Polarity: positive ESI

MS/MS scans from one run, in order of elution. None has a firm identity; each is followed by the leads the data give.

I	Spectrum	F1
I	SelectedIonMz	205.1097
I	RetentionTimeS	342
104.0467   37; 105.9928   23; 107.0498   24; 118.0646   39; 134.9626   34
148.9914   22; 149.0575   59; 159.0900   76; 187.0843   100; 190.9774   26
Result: Unassigned.

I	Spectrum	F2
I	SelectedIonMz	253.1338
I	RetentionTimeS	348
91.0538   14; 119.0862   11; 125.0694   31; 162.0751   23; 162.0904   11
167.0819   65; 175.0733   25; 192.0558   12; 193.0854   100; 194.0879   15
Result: No annotation.

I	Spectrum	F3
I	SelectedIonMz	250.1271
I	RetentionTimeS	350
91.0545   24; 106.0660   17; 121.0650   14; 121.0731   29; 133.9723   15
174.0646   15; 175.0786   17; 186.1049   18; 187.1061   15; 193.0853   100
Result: Unknown.

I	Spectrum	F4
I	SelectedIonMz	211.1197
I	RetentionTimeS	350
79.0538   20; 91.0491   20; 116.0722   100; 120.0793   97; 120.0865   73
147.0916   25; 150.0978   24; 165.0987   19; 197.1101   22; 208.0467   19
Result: Fragments with one fitting formula: 116.0722 C5H10NO2+.

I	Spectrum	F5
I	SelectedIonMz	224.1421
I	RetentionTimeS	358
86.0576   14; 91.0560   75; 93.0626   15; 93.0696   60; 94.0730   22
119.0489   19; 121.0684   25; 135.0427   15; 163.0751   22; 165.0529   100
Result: Ranked ion formulas (unconfirmed): C11H18N3O2+ 0.09.

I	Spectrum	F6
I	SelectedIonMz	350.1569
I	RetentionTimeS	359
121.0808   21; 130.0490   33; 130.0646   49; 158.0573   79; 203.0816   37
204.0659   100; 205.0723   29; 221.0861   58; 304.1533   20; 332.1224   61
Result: Ranked ion formulas (unconfirmed): C17H24N3O3S+ 0.73. Top candidate: [M+H]+ of C17H23N3O3S. Assuming C17H24N3O3S+: fragments: 204.0659 C11H10NO3+, 203.0816 C11H11N2O2+, 158.0573 C5H8N3O3+, 130.0646 C9H8N+, 130.0490 C5H8NO3+, 121.0808 C4H13N2S+.

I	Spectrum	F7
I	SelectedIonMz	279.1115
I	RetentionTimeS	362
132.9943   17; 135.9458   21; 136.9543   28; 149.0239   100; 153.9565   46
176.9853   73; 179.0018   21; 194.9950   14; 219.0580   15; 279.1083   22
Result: Unassigned.

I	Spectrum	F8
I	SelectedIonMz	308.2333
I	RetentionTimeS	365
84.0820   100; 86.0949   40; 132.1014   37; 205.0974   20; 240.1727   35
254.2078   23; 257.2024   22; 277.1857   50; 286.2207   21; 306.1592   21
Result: Fragments with one fitting formula: 86.0949 C5H12N+, 84.0820 C5H10N+.

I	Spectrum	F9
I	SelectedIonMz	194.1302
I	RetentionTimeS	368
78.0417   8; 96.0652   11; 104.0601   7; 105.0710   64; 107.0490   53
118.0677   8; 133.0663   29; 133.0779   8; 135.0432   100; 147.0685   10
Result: Best ion formula, uncertain: C10H16N3O+. This spectrum alone may not be enough to confirm it.
Structure candidates for C10H15N3O [M+H]+, most likely first: Guanoxyfen, N=C(N)NCCCOc1ccccc1 0.32; N-[2-(1H-imidazol-5-yl)ethyl]-3-methylbut-2-enamide, CC(C)=CC(=O)NCCc1cnc[nH]1 0.07; other 0.61
Peak formulas, by exact mass: 105.0710: C8H9+; 107.0490: C7H7O+; 133.0663: C9H9O+; 133.0779: C8H9N2+

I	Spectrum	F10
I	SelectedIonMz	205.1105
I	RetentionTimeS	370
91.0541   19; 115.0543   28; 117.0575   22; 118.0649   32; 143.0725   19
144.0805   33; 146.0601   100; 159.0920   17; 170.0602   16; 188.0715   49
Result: Probably not a sample metabolite as such: calcium adduct ion, CaC6H19N3O2+.

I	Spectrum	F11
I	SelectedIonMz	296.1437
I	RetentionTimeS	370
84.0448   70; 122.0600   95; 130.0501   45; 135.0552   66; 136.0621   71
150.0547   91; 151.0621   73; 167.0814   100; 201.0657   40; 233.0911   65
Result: Ranked ion formulas (unconfirmed): C17H18N3O2+ 0.10.

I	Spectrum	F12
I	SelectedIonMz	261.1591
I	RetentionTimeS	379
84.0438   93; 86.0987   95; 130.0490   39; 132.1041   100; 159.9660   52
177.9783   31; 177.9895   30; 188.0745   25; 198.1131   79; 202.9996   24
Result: Best ion formula, uncertain: C15H21N2O2+. A better scan would help confirm this. Much of the strong signal is not assigned to this ion.

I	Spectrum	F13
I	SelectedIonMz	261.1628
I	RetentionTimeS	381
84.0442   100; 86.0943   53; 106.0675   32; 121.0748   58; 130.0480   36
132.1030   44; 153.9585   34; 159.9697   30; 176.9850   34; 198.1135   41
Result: Best ion formula, uncertain: C15H21N2O2+. A better scan would help confirm this. Much of the strong signal is not assigned to this ion.

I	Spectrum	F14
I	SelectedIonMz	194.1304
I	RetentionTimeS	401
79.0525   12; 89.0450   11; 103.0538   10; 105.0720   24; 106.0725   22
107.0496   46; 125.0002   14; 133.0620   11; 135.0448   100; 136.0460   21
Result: Best ion formula, uncertain: C10H16N3O+. This spectrum alone may not be enough to confirm it. Much of the strong signal is not assigned to this ion.

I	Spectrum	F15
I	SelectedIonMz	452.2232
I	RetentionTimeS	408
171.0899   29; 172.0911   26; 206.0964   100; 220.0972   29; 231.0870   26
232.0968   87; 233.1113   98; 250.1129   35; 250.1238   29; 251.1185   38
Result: Ranked ion formulas (unconfirmed): C25H30N3O5+ 0.46.

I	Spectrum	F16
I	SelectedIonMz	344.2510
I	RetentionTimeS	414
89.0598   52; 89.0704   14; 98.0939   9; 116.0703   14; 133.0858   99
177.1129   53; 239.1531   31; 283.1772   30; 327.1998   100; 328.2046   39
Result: Fragments with one fitting formula: 116.0703 C5H10NO2+, 89.0704 C3H9N2O+, 89.0598 C4H9O2+.

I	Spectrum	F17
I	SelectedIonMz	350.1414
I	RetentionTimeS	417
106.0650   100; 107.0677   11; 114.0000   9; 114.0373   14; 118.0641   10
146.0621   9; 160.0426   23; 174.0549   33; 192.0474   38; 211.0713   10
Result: Ranked ion formulas (unconfirmed): C13H24N3O6S+ 0.10.

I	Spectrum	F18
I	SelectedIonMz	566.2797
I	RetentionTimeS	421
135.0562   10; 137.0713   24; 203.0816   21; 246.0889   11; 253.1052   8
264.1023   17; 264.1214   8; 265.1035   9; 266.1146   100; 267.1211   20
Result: Ranked ion formulas (unconfirmed): C25H45NO11P+ 0.14.

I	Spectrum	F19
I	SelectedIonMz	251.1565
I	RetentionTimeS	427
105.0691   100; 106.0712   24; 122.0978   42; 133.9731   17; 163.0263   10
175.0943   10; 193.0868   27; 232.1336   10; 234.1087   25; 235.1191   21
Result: Best ion formula, uncertain: C17H19N2+.
Peak formulas, by exact mass: 105.0691: C8H9+; 122.0978: C8H12N+

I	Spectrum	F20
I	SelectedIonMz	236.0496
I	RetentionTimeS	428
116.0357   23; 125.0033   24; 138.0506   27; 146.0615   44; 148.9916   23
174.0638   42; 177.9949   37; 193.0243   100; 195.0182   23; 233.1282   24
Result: Unassigned.

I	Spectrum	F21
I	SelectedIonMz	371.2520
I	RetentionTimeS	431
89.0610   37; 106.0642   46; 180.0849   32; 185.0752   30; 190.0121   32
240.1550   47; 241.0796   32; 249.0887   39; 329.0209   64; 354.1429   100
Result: Fragments with one fitting formula: 89.0610 C4H9O2+.

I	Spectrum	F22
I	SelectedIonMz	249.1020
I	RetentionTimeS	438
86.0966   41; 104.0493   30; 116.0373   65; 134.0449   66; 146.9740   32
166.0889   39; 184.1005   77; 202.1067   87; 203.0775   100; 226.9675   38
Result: Fragments with one fitting formula: 86.0966 C5H12N+.

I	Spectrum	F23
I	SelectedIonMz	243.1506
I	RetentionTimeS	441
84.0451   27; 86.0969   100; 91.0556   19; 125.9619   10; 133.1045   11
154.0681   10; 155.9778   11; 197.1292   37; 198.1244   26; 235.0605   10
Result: Fragments with one fitting formula: 86.0969 C5H12N+, 84.0451 C4H6NO+.

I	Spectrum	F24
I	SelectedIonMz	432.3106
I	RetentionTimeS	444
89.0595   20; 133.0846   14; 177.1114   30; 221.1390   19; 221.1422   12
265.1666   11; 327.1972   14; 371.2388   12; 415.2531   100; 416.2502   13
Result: Fragments with one fitting formula: 89.0595 C4H9O2+.

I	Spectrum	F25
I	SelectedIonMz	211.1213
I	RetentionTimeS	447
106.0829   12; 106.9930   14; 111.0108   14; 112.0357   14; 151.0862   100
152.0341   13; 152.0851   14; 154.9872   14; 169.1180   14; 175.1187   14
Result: Best ion formula, uncertain: C9H15N4O2+. A better scan would help confirm this.

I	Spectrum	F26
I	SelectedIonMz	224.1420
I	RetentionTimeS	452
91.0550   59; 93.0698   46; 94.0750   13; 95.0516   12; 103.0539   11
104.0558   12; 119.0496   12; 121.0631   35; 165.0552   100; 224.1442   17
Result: Ranked ion formulas (unconfirmed): C11H18N3O2+ 0.42.

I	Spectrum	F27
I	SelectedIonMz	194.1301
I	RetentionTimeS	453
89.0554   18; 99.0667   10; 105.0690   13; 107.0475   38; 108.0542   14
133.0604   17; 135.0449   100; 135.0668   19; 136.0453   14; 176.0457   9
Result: Best ion formula, uncertain: C10H16N3O+. This spectrum alone may not be enough to confirm it.

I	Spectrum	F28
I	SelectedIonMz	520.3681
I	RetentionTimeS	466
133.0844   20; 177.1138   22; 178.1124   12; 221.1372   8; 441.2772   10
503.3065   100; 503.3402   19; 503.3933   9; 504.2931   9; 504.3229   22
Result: Mass differences fit NH3 to 503.3402.

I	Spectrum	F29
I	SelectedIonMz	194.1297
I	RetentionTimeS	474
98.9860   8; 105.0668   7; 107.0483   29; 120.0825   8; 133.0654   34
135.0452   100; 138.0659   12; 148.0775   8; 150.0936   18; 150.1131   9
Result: Mass differences fit C4H8 to 138.0659.

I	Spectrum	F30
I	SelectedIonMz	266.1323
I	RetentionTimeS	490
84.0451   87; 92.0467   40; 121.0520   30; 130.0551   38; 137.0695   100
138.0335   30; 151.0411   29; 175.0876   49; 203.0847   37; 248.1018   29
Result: Ranked ion formulas (unconfirmed): C16H16N3O+ 0.37. Fragments with one fitting formula: 84.0451 C4H6NO+.
